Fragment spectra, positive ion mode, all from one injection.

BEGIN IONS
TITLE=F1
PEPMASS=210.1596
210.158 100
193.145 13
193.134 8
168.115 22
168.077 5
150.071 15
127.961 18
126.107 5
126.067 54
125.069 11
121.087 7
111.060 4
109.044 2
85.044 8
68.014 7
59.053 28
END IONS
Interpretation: Mass differences fit NH3 to 193.134. Fragments with one fitting formula: 68.014 C3H2NO+. RT 18.1 min.

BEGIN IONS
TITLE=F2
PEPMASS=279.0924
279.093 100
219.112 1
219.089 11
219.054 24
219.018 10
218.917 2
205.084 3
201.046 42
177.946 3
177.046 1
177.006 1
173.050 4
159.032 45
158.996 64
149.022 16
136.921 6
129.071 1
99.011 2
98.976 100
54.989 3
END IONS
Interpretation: Ion formula C18H16OP+; adduct and structure open. Some main peaks are unassigned, so the spectrum may be mixed. RT 18.1 min.

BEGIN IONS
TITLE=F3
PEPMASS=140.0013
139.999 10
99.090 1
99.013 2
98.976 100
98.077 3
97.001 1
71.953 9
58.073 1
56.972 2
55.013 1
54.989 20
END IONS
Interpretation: Reads as inorganic or metal-containing ion. RT 18.1 min.

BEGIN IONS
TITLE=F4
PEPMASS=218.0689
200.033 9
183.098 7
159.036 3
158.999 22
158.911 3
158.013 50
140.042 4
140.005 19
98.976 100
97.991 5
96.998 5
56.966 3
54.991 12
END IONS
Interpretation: Likely calcium adduct ion: CaC7H16NO4+. RT 18.1 min.

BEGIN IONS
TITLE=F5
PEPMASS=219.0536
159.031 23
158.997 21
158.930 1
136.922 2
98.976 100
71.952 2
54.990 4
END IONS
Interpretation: Reads as metal adduct ion. RT 18.1 min.

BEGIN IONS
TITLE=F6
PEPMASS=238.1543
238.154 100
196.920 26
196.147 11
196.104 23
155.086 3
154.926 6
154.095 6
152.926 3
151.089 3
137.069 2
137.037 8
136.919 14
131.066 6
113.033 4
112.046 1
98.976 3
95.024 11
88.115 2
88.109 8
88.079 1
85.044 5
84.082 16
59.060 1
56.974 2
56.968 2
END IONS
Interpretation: Ion formula probably C12H20N3O2+. Another ion of the same compound would help confirm this. RT 18.1 min.

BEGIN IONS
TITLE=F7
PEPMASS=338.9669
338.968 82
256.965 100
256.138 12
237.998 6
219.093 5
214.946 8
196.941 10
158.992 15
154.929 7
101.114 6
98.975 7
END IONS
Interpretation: Reads as inorganic or metal-containing ion. RT 18.1 min.

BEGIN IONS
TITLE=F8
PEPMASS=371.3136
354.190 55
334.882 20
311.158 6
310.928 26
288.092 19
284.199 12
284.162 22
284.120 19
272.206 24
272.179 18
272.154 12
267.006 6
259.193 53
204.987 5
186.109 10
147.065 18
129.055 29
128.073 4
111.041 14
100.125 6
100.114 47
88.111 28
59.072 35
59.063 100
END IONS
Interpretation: Fragments with one fitting formula: 129.055 C6H9O3+, 88.111 C5H14N+. RT 18.2 min.

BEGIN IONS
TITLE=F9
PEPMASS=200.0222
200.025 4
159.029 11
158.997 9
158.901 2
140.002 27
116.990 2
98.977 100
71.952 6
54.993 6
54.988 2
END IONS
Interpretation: Likely calcium adduct ion: CaC6H10NO4+. RT 18.2 min.

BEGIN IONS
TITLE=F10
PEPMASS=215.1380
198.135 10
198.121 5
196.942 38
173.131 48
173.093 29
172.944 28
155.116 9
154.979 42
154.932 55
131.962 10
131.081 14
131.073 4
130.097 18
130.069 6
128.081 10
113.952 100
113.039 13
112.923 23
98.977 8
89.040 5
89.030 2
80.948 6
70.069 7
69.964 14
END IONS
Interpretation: Ion formula probably C10H19N2O3+. Some main peaks are unassigned, so the spectrum may be mixed. RT 18.2 min.

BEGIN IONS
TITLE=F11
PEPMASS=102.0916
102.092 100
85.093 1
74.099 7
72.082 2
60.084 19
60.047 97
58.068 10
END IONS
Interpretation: Ion formula probably C5H12NO+. RT 18.3 min.

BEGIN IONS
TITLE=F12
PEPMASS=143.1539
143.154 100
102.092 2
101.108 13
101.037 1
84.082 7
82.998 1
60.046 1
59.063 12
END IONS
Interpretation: Likely formula C8H18N2 ([M+H]+, ion C8H19N2+). RT 18.3 min.

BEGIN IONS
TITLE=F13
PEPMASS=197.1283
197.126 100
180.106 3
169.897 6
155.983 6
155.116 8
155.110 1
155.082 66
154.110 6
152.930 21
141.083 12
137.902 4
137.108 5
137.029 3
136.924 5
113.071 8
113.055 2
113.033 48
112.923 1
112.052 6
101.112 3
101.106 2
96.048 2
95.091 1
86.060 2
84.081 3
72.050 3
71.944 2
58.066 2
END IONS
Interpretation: Mass differences fit C3H6 to 155.082. Fragments with one fitting formula: 137.108 C8H13N2+, 113.071 C5H9N2O+. RT 18.3 min.

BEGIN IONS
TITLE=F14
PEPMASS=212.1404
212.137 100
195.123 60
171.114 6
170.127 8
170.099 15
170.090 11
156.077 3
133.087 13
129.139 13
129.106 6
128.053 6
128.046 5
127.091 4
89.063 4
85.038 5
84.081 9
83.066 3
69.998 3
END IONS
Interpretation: Fragments with one fitting formula: 129.139 C7H17N2+, 84.081 C5H10N+. Possible markers: 84.081 (lysine or pipecolate immonium). RT 18.4 min.

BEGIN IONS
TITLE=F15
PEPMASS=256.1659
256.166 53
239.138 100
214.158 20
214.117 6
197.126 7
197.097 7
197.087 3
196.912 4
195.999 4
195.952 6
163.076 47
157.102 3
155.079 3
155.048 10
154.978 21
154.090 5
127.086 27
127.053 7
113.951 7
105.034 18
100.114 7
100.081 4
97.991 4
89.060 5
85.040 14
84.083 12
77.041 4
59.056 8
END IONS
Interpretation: Formula candidates: C12H22N3O3+ 0.96. If right, neutral C12H21N3O3, [M+H]+. Assuming C12H22N3O3+: assigned ions: 239.138 C12H19N2O3+, 214.117 C9H16N3O3+, 163.076 C10H11O2+, 127.086 C6H11N2O+, 105.034 C7H5O+, 85.040 C3H5N2O+. RT 18.4 min.

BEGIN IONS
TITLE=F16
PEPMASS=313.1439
313.143 42 precursor
271.946 4
270.905 4
239.068 3
205.086 25 C12H13O3+ (C7H8O lost)
149.023 100 C8H5O3+ (C11H16O lost)
121.030 3
100.112 2
91.055 74 C7H7+
65.041 2
END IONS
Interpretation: Likely Benzyl butyl phthalate, CCCCOC(=O)c1ccccc1C(=O)OCc1ccccc1 or a close isomer (C19H20O4, [M+H]+). Likely class: Benzene and substituted derivatives. RT 18.5 min.
Chance of each structure for C19H20O4 [M+H]+: Benzyl butyl phthalate, CCCCOC(=O)c1ccccc1C(=O)OCc1ccccc1 0.45 | something else 0.55

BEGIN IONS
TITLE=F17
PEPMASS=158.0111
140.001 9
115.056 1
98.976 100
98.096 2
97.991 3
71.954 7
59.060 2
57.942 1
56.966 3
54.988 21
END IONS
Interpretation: Reads as inorganic or metal-containing ion. RT 18.5 min.

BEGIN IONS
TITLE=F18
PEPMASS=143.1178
143.118 96 precursor
102.092 20 C5H12NO+ (C2H3N lost)
101.108 100 C5H13N2+ (C2H2O lost)
84.082 44
60.047 8
59.063 75
END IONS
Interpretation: Likely formula C7H14N2O ([M+H]+, ion C7H15N2O+). RT 18.5 min.

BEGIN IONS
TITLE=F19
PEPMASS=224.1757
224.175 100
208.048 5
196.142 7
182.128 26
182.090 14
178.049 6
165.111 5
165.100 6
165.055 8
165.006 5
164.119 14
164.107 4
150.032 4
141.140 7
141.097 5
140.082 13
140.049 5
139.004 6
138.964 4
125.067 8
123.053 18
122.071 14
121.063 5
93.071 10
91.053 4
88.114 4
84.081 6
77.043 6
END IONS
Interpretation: Mass differences fit C3H6 to 182.128. Fragments with one fitting formula: 122.071 C6H8N3+, 84.081 C5H10N+. Possible markers: 84.081 (lysine or pipecolate immonium). RT 18.5 min.

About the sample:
Organism: Homo sapiens
Clinical group: healthy control
Treatment: peak exercise
Method: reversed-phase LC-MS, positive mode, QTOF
Material: plasma
Title: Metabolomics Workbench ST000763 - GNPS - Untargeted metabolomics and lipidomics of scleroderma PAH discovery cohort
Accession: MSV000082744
